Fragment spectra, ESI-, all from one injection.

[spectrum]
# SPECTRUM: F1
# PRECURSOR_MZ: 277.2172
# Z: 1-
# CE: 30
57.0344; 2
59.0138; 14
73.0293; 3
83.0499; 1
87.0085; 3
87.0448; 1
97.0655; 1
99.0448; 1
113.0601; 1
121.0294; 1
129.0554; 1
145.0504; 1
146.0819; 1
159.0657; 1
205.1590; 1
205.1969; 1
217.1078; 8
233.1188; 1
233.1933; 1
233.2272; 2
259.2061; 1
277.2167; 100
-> Losses from the precursor: CO2 to 233.2272. Fragments: 73.0293 C3H5O2-, 59.0138 C2H3O2-. Likely formula C18H30O2 ([M-H]-, ion C18H29O2-). Retention 3.9 min.

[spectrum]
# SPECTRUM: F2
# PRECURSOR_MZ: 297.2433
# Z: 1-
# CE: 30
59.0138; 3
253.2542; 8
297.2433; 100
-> Losses from the precursor: CO2 to 253.2542. Likely formula C18H34O3 ([M-H]-, ion C18H33O3-). Likely class: Fatty Acyls. This scan alone may not settle the call. Retention 3.9 min.
Structure candidates for C18H34O3 [M-H]-, most likely first: 12-Oxooctadecanoic acid, CCCCCCC(=O)CCCCCCCCCCC(=O)O (0.13); 18-oxooctadecanoic acid, O=CCCCCCCCCCCCCCCCCC(=O)O (0.08); 4-Oxooctadecanoic acid, CCCCCCCCCCCCCCC(=O)CCC(=O)O (0.07); 5-Ketostearic acid, CCCCCCCCCCCCCC(=O)CCCC(=O)O (0.04); something else (0.68)

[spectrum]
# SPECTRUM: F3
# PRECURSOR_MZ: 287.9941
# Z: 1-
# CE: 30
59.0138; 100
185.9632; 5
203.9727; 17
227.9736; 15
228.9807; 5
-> Losses from the precursor: C2H4O2 to 227.9736. Candidate ion formulas, none certain: C8H8N3O5P2- (100% of fragment height). Top candidate: [M-H]- of C8H9N3O5P2. If C8H8N3O5P2-: fragment formulas: 227.9736 C6H4N3O3P2-, 203.9727 C4H4N3O3P2-, 59.0138 C2H3O2-. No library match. Retention 3.9 min.

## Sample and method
Sample origin: Caenorhabditis elegans
MS platform: Thermo Orbitrap ID-X Tribrid
Study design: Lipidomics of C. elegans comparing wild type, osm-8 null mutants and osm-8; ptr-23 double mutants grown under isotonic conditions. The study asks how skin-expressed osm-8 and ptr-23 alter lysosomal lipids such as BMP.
Preparation in this study: ~5,000 day 1 adult worms, Folch extraction with LipidSplash standards; reversed phase C18 UHPLC (Accucore), Orbitrap ID-X, positive and negative ESI, data-dependent MS2.
Run details: time: day 1 adult; medium: NGM plates with OP50, 51 mM NaCl; material: whole worms (day 1 adults); method: negative mode lipidomics, C18; genotype: wild type
Title: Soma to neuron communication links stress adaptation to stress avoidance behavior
